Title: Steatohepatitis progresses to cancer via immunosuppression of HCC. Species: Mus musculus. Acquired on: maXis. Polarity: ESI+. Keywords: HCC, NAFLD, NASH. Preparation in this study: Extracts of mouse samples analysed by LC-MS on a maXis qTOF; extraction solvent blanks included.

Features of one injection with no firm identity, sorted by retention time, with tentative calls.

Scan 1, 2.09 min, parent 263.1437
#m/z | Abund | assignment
84.080 | 6 | C5H10N+
86.095 | 73 | C5H12N+
110.071 | 6 | 
113.073 | 7 | C5H9N2O+
120.081 | 25 | C8H10N+
129.107 | 10 | 
130.067 | 5 | 
130.088 | 10 | C6H12NO2+
132.083 | 10 | 
133.032 | 5 | C5H9O2S+
136.079 | 7 | C5H14NOS+
143.118 | 6 | C7H15N2O+
147.111 | 9 | 
150.059 | 15 | C5H12NO2S+
156.082 | 4 | 
159.092 | 6 | C10H11N2+
169.137 | 8 | 
188.071 | 9 | 
197.124 | 5 | 
216.087 | 5 | 
216.119 | 5 | 
244.164 | 5 | 
245.119 | 5 | 
247.056 | 4 | 
253.148 | 6 | 
254.125 | 5 | 
255.137 | 6 | 
263.141 | 100 | precursor
-> Ion C11H23N2O3S+, likely [M+H]+ of C11H22N2O3S; structure open. Class: Carboxylic acids and derivatives. Estimated probability 0.83.

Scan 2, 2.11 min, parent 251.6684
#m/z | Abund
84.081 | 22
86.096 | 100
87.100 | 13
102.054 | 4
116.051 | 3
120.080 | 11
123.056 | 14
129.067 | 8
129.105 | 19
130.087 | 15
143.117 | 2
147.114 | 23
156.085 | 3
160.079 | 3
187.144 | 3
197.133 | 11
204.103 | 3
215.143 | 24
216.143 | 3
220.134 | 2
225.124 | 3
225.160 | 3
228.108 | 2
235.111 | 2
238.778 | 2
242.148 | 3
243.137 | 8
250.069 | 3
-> Not annotated.

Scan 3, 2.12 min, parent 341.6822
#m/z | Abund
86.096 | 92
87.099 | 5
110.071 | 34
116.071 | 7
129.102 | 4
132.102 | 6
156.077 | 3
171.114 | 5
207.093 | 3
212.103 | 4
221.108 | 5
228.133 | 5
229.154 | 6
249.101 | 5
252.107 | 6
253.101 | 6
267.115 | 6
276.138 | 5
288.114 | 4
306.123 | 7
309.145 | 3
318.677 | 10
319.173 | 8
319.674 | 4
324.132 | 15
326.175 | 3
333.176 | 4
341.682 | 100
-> Low-mass fragments fit 116.071 C5H10NO2+, 86.096 C5H12N+. Often a marker: 86.096 (leucine or isoleucine immonium); isomers are possible.

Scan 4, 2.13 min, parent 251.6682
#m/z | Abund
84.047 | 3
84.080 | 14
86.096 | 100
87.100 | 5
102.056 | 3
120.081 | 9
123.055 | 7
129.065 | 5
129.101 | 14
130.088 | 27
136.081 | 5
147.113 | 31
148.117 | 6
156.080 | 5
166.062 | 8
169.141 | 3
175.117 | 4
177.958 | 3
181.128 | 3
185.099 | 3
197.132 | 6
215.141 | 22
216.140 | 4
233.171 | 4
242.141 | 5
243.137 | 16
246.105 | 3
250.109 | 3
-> Unknown.

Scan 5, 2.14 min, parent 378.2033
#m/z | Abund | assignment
86.094 | 5 | 
100.075 | 6 | C5H10NO+
104.052 | 3 | 
116.071 | 44 | C5H10NO2+
117.071 | 3 | 
119.049 | 6 | C8H7O+
120.081 | 7 | C8H10N+
136.076 | 91 | C8H10NO+
137.079 | 10 | 
147.044 | 4 | C9H7O2+
150.060 | 3 | 
181.100 | 3 | 
209.091 | 3 | 
217.133 | 4 | C13H17N2O+
218.117 | 6 | 
235.144 | 10 | C13H19N2O2+
246.113 | 12 | C14H16NO3+
247.118 | 6 | 
262.118 | 3 | 
263.141 | 76 | C14H19N2O3+
264.141 | 15 | 
279.135 | 41 | C14H19N2O4+ (loss of C5H9NO)
280.139 | 5 | 
358.144 | 4 | 
359.175 | 4 | 
361.177 | 8 | C19H25N2O5+ (loss of NH3)
376.159 | 4 | 
378.203 | 100 | precursor
-> Tentatively Val-Tyr-Pro, CC(C)C(N)C(=O)NC(Cc1ccc(O)cc1)C(=O)N1CCCC1C(=O)O or a related isomer (C19H27N3O5, [M+H]+). Class: Carboxylic acids and derivatives. Estimated probability 0.52.
Possible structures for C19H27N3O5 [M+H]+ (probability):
0.13 Val-Tyr-Pro, CC(C)C(N)C(=O)NC(Cc1ccc(O)cc1)C(=O)N1CCCC1C(=O)O
0.11 NCCCCC(=O)NC(Cc1ccc(O)cc1)C(=O)N1CCCC1C(=O)O (in silico)
0.07 Tyr-Val-Pro, CC(C)C(NC(=O)C(N)Cc1ccc(O)cc1)C(=O)N1CCCC1C(=O)O
0.69 other

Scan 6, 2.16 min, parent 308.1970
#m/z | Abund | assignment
84.043 | 18 | C4H6NO+
86.096 | 100 | C5H12N+
102.055 | 12 | C4H8NO2+
110.071 | 9 | C5H8N3+
116.070 | 14 | C5H10NO2+
120.079 | 7 | 
129.102 | 11 | C6H13N2O+
138.091 | 10 | C8H12NO+
147.113 | 8 | C6H15N2O2+
158.094 | 12 | C6H12N3O2+
175.120 | 99 | 
183.113 | 76 | C9H15N2O2+
184.118 | 10 | 
185.165 | 26 | C10H21N2O+
194.141 | 42 | 
199.182 | 10 | C11H23N2O+
201.123 | 41 | C9H17N2O3+
213.160 | 8 | C11H21N2O2+ (loss of C5H5NO)
221.108 | 8 | 
229.121 | 10 | C15H17O2+ (loss of CH9N3O)
244.170 | 7 | 
257.163 | 15 | 
267.110 | 19 | 
272.173 | 12 | 
274.188 | 82 | 
275.191 | 17 | 
306.150 | 7 | 
306.672 | 45 | 
-> Ion C16H26N3O3+, likely [M+H]+ of C16H25N3O3; structure open. Estimated probability 0.72.

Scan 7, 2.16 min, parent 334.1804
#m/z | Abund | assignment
84.042 | 8 | 
84.080 | 13 | C5H10N+
86.095 | 44 | C5H12N+
104.054 | 27 | C4H10NS+
116.072 | 12 | C5H10NO2+
120.081 | 11 | C8H10N+
130.066 | 15 | C9H8N+
159.094 | 7 | C7H15N2S+
172.115 | 25 | C9H18NS+
173.122 | 6 | 
175.120 | 9 | 
187.104 | 11 | 
188.071 | 14 | 
201.099 | 12 | 
203.142 | 14 | C9H19N2O3+
215.140 | 14 | C10H19N2O3+
217.138 | 100 | C10H21N2OS+
218.145 | 11 | 
219.082 | 9 | C8H15N2O3S+
245.131 | 67 | C11H21N2O2S+ (loss of C3H7NO2)
246.138 | 15 | 
258.140 | 9 | 
314.683 | 17 | 
315.143 | 12 | 
316.128 | 13 | 
324.190 | 8 | 
332.203 | 12 | 
334.180 | 53 | precursor
-> Best ion formula, uncertain: C14H28N3O4S+. Estimated probability 0.51.

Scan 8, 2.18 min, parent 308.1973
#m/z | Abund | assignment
84.044 | 22 | C4H6NO+
86.096 | 100 | C5H12N+
102.054 | 14 | C4H8NO2+
116.071 | 9 | C5H10NO2+
120.081 | 14 | C8H10N+
136.077 | 10 | C8H10NO+
142.099 | 7 | C6H12N3O+
156.104 | 7 | C8H14NO2+
158.095 | 7 | 
175.120 | 85 | 
176.124 | 10 | 
183.114 | 56 | C9H15N2O2+
184.116 | 8 | 
185.165 | 27 | C10H21N2O+
194.139 | 32 | 
201.123 | 41 | C9H17N2O3+
211.109 | 21 | C10H15N2O3+ (loss of C6H11N)
215.144 | 11 | C15H19O+ (loss of CH7N3O2)
229.121 | 9 | C15H17O2+ (loss of CH9N3O)
257.163 | 17 | 
272.170 | 10 | 
274.188 | 54 | 
275.189 | 16 | 
280.171 | 9 | 
298.175 | 7 | 
306.136 | 10 | 
306.673 | 34 | 
308.199 | 9 | precursor
-> Ion C16H26N3O3+, likely [M+H]+ of C16H25N3O3; structure open. Estimated probability 0.72.

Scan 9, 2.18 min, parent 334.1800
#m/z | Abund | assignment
86.096 | 45 | C5H12N+
104.054 | 18 | C4H10NS+
116.071 | 12 | C5H10NO2+
120.080 | 32 | C8H10N+
129.066 | 13 | C5H9N2O2+
132.082 | 26 | C9H10N+
136.076 | 15 | C8H10NO+
159.092 | 12 | C10H11N2+
172.116 | 40 | C9H18NS+
175.121 | 15 | 
187.110 | 23 | C8H15N2O3+
187.145 | 26 | C9H19N2O2+
201.102 | 23 | C12H13N2O+
203.142 | 24 | 
215.144 | 17 | 
217.138 | 100 | C10H21N2OS+
218.140 | 13 | 
244.106 | 31 | 
245.134 | 85 | C11H21N2O2S+ (loss of C3H7NO2)
246.137 | 18 | 
247.147 | 19 | 
314.680 | 12 | 
315.147 | 18 | 
315.191 | 11 | 
316.132 | 21 | 
323.687 | 12 | 
332.198 | 18 | 
334.181 | 79 | precursor
-> Ion C14H28N3O4S+, likely [M+H]+ of C14H27N3O4S; structure open. This scan alone may not settle the call. Estimated probability 0.87.
Possible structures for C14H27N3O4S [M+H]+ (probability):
0.11 Met-Leu-Ala, CSCCC(N)C(=O)NC(CC(C)C)C(=O)NC(C)C(=O)O
0.07 Met-Ile-Ala, CCC(C)C(NC(=O)C(N)CCSC)C(=O)NC(C)C(=O)O
0.82 other

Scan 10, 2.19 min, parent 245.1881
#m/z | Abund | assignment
86.096 | 100 | C5H12N+
87.099 | 5 | 
132.102 | 7 | C6H14NO2+
199.182 | 4 | C11H23N2O+ (loss of CH2O2)
245.188 | 92 | precursor
-> Tentatively H-Leu-Ile-OH, CCC(C)C(NC(=O)C(N)CC(C)C)C(=O)O or a related isomer (C12H24N2O3, [M+H]+). Estimated probability 0.52.
Possible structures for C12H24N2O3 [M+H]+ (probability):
0.06 Isoleucylisoleucine, CCC(C)C(N)C(=O)NC(C(=O)O)C(C)CC
0.05 Leucylleucine, CC(C)CC(N)C(=O)NC(CC(C)C)C(=O)O
0.05 H-Leu-Ile-OH, CCC(C)C(NC(=O)C(N)CC(C)C)C(=O)O
0.04 H-Ile-Leu-OH, CCC(C)C(N)C(=O)NC(CC(C)C)C(=O)O
0.80 other

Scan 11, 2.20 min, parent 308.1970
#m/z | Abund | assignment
84.042 | 13 | 
84.080 | 9 | C5H10N+
86.095 | 100 | C5H12N+
110.073 | 9 | 
116.071 | 9 | C5H10NO2+
129.105 | 19 | 
136.076 | 24 | C8H10NO+
147.116 | 8 | C11H15+
175.120 | 67 | 
176.121 | 8 | 
183.113 | 55 | C9H15N2O2+
184.107 | 10 | C8H14N3O2+
185.167 | 13 | C10H21N2O+
187.147 | 8 | C14H19+
188.078 | 9 | 
194.144 | 25 | 
201.126 | 21 | 
205.096 | 9 | C11H13N2O2+
211.111 | 13 | 
215.140 | 11 | C10H19N2O3+ (loss of C6H7N)
257.162 | 11 | 
258.150 | 8 | 
267.108 | 9 | 
274.190 | 50 | 
289.125 | 10 | 
306.159 | 16 | 
306.673 | 38 | 
308.200 | 11 | precursor
-> Best ion formula, uncertain: C16H26N3O3+. Estimated probability 0.74.

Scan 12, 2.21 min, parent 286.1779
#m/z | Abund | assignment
84.079 | 6 | C5H10N+
86.095 | 35 | C5H12N+
87.055 | 5 | C3H7N2O+
110.071 | 3 | 
116.071 | 82 | C5H10NO2+
117.074 | 6 | 
118.083 | 7 | 
120.080 | 6 | C8H10N+
127.090 | 3 | 
129.101 | 5 | 
130.069 | 5 | 
136.077 | 3 | 
143.120 | 100 | C7H15N2O+
144.120 | 10 | 
147.118 | 5 | C11H15+
157.136 | 4 | 
171.113 | 47 | C8H15N2O2+
172.118 | 5 | 
183.059 | 3 | 
201.103 | 3 | 
201.126 | 4 | 
204.131 | 3 | 
242.131 | 4 | 
253.097 | 4 | 
260.197 | 3 | 
267.168 | 4 | 
279.141 | 3 | 
286.176 | 17 | precursor
-> Ion C13H24N3O4+, likely [M+H]+ of C13H23N3O4; structure open. This scan alone may not settle the call. Estimated probability 0.81.
Possible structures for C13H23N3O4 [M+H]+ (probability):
0.15 Gly-Leu-Pro, CC(C)CC(NC(=O)CN)C(=O)N1CCCC1C(=O)O
0.10 Gly-Ile-Pro, CCC(C)C(NC(=O)CN)C(=O)N1CCCC1C(=O)O
0.08 CC(C)CC(N)C(=O)NCC(=O)N1CCCC1C(=O)O
0.06 Ile-Gly-Pro, CCC(C)C(N)C(=O)NCC(=O)N1CCCC1C(=O)O
0.05 Ala-Val-Pro, CC(N)C(=O)NC(C(=O)N1CCCC1C(=O)O)C(C)C
0.56 other

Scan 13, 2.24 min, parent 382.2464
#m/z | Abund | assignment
86.095 | 12 | 
110.072 | 42 | C5H8N3+
116.072 | 7 | C5H10NO2+
120.080 | 9 | C8H10N+
130.065 | 5 | C9H8N+
136.077 | 12 | C8H10NO+
138.068 | 10 | C6H8N3O+
155.085 | 6 | C12H11+
173.130 | 3 | C8H17N2O2+
178.134 | 18 | C10H16N3+
183.118 | 4 | C14H15+
206.129 | 3 | C11H16N3O+
215.143 | 8 | C15H19O+
219.134 | 3 | C9H19N2O4+
223.157 | 55 | C11H19N4O+
224.159 | 4 | 
237.126 | 7 | 
245.189 | 4 | 
251.153 | 42 | 
252.153 | 6 | C16H18N3+
265.116 | 4 | 
269.161 | 5 | C12H21N4O3+
286.180 | 4 | 
346.224 | 5 | C18H28N5O2+ (loss of 2 H2O)
380.138 | 7 | 
380.203 | 9 | 
380.707 | 4 | 
382.246 | 100 | precursor
-> Tentatively CCC(C)C(NC(=O)C(NC(=O)C(N)Cc1cnc[nH]1)C(C)CC)C(=O)O or a related isomer (C18H31N5O4, [M+H]+). Class: Polypeptides. Estimated probability 0.52.
Possible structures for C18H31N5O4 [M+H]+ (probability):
0.16 CC(C)CC(NC(=O)C(CC(C)C)NC(=O)C(N)Cc1cnc[nH]1)C(=O)O
0.08 CCC(C)C(NC(=O)C(CC(C)C)NC(=O)C(N)Cc1cnc[nH]1)C(=O)O
0.08 CCC(C)C(NC(=O)C(NC(=O)C(N)Cc1cnc[nH]1)C(C)CC)C(=O)O
0.06 CCC(C)C(NC(=O)C(N)Cc1cnc[nH]1)C(=O)NC(CC(C)C)C(=O)O
0.62 other

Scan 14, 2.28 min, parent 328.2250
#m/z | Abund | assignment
86.096 | 15 | C5H12N+
110.071 | 4 | C5H8N3+
114.092 | 13 | C6H12NO+
116.071 | 77 | C5H10NO2+
117.074 | 6 | 
120.082 | 30 | C8H10N+
129.103 | 5 | C6H13N2O+
132.102 | 3 | 
159.092 | 5 | C10H11N2+
166.065 | 3 | C12H8N+
168.138 | 6 | C10H18NO+
170.060 | 3 | C11H8NO+
182.082 | 6 | C9H12NO3+
183.151 | 12 | C10H19N2O+
185.167 | 24 | C10H21N2O+
186.167 | 3 | 
196.134 | 21 | C11H18NO2+
197.128 | 3 | 
211.146 | 16 | C11H19N2O2+
212.147 | 8 | 
213.160 | 40 | C11H21N2O2+
214.161 | 5 | 
215.141 | 15 | C10H19N2O3+
229.158 | 9 | 
325.162 | 6 | 
326.177 | 6 | 
326.212 | 12 | 
328.224 | 100 | precursor
-> Tentatively Ile-Val-Pro, CCC(C)C(N)C(=O)NC(C(=O)N1CCCC1C(=O)O)C(C)C or a related isomer (C16H29N3O4, [M+H]+). Estimated probability 0.50.
Possible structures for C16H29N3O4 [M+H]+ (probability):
0.06 Leu-Val-Pro, CC(C)CC(N)C(=O)NC(C(=O)N1CCCC1C(=O)O)C(C)C
0.06 Ile-Val-Pro, CCC(C)C(N)C(=O)NC(C(=O)N1CCCC1C(=O)O)C(C)C
0.88 other

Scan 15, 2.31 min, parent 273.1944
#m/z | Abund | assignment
84.081 | 3 | C5H10N+
86.094 | 13 | 
87.096 | 3 | 
100.075 | 2 | 
120.081 | 5 | C8H10N+
130.087 | 5 | C6H12NO2+
132.099 | 4 | 
142.094 | 4 | 
147.057 | 3 | C8H7N2O+
147.113 | 7 | C6H15N2O2+
150.051 | 2 | 
157.135 | 4 | C8H17N2O+
160.109 | 27 | C6H14N3O2+
168.139 | 11 | C10H18NO+
175.090 | 2 | 
175.125 | 2 | C11H15N2+ (loss of CH10N2O3)
185.130 | 2 | C9H17N2O2+ (loss of C3H8N2O)
201.124 | 5 | C9H17N2O3+ (loss of C3H8N2)
210.163 | 4 | C11H20N3O+ (loss of CH5NO2)
214.145 | 34 | C11H20NO3+ (loss of CH5N3)
215.153 | 8 | 
221.108 | 2 | 
225.125 | 3 | 
226.132 | 5 | 
230.155 | 3 | 
236.076 | 2 | 
256.170 | 3 | 
273.196 | 100 | precursor
-> Ion C12H25N4O3+, likely [M+H]+ of C12H24N4O3; structure open. Class: Carboxylic acids and derivatives. This scan alone may not settle the call. Estimated probability 0.91.
Possible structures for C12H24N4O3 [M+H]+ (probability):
0.11 CCC(C)C(NC(=O)CCCCNC(=N)N)C(=O)O (in silico)
0.07 CC(C)CC(NC(=O)CCCCNC(=N)N)C(=O)O (in silico)
0.82 other

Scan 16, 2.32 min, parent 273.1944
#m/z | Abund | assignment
84.079 | 7 | C5H10N+
86.096 | 17 | C5H12N+
100.075 | 4 | C5H10NO+
116.070 | 3 | C5H10NO2+
120.083 | 5 | 
129.104 | 5 | C6H13N2O+
130.085 | 7 | 
131.086 | 3 | 
132.103 | 3 | C6H14NO2+
136.080 | 3 | 
141.084 | 3 | 
141.100 | 3 | 
147.117 | 4 | 
157.092 | 4 | 
160.109 | 27 | C6H14N3O2+
167.157 | 3 | C10H19N2+
168.139 | 16 | C10H18NO+
169.141 | 5 | 
175.092 | 4 | 
186.103 | 3 | 
191.115 | 3 | C6H15N4O3+ (loss of C6H10)
210.157 | 3 | 
213.161 | 4 | C11H21N2O2+ (loss of CH4N2O)
214.147 | 34 | 
216.155 | 3 | 
245.150 | 3 | 
256.170 | 5 | 
273.194 | 100 | precursor
-> Ion C12H25N4O3+, likely [M+H]+ of C12H24N4O3; structure open. Class: Carboxylic acids and derivatives. This scan alone may not settle the call. Estimated probability 0.92.
Possible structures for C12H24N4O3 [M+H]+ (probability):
0.11 CCC(C)C(NC(=O)CCCCNC(=N)N)C(=O)O (in silico)
0.07 CC(C)CC(NC(=O)CCCCNC(=N)N)C(=O)O (in silico)
0.82 other

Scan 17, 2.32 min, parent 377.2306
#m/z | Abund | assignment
86.096 | 68 | C5H12N+
104.050 | 12 | C7H6N+
110.073 | 13 | 
116.072 | 24 | C5H10NO2+
120.080 | 20 | C8H10N+
132.105 | 13 | 
136.076 | 21 | C8H10NO+
150.058 | 13 | 
164.107 | 39 | C10H14NO+
166.124 | 22 | C10H16NO+
182.118 | 20 | C10H16NO2+
200.130 | 100 | C10H18NO3+
201.126 | 24 | C9H17N2O3+
215.142 | 21 | 
218.138 | 13 | C10H20NO4+
228.133 | 17 | 
255.170 | 13 | C13H23N2O3+
263.146 | 18 | 
277.191 | 12 | C16H25N2O2+
279.133 | 13 | C14H19N2O4+ (loss of C3H14O3)
323.199 | 90 | C17H27N2O4+ (loss of 3 H2O)
341.180 | 15 | 
341.211 | 39 | C17H29N2O5+ (loss of 2 H2O)
342.215 | 18 | 
359.219 | 44 | C17H31N2O6+ (loss of H2O)
360.171 | 13 | 
375.213 | 12 | 
377.229 | 86 | precursor
-> Ion C17H33N2O7+, likely [M+H]+ of C17H32N2O7; structure open. Estimated probability 0.78.

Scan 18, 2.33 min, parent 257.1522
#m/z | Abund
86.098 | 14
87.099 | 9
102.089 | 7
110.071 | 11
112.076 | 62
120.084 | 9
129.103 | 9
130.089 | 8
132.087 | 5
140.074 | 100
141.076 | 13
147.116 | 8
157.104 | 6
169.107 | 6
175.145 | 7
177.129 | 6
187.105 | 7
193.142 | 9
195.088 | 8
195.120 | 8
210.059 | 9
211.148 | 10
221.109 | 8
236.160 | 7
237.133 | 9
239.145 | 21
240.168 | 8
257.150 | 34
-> Ion formula C12H21N2O4+; adduct and structure open. This scan alone may not settle the call.

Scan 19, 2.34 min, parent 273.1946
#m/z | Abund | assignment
86.096 | 16 | C5H12N+
100.074 | 6 | 
109.061 | 3 | C2H9N2O3+
140.079 | 3 | 
145.051 | 4 | 
154.082 | 3 | 
158.086 | 4 | 
160.110 | 30 | 
162.118 | 3 | 
167.152 | 3 | 
168.141 | 6 | 
169.143 | 3 | 
181.892 | 3 | 
183.115 | 4 | C9H15N2O2+ (loss of C3H10N2O)
185.129 | 7 | C9H17N2O2+ (loss of C3H8N2O)
187.107 | 3 | C8H15N2O3+ (loss of C4H10N2)
197.082 | 3 | 
201.127 | 3 | 
214.146 | 24 | C11H20NO3+ (loss of CH5N3)
215.147 | 13 | 
244.166 | 4 | C11H22N3O3+ (loss of CH3N)
249.132 | 4 | 
256.167 | 4 | C12H22N3O3+ (loss of NH3)
257.085 | 11 | 
258.765 | 3 | 
263.151 | 4 | 
271.197 | 4 | 
273.194 | 100 | precursor
-> Ion C12H25N4O3+, likely [M+H]+ of C12H24N4O3; structure open. Class: Carboxylic acids and derivatives. This scan alone may not settle the call. Estimated probability 0.92.
Possible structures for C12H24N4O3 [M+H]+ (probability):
0.11 CCC(C)C(NC(=O)CCCCNC(=N)N)C(=O)O (in silico)
0.07 CC(C)CC(NC(=O)CCCCNC(=N)N)C(=O)O (in silico)
0.82 other
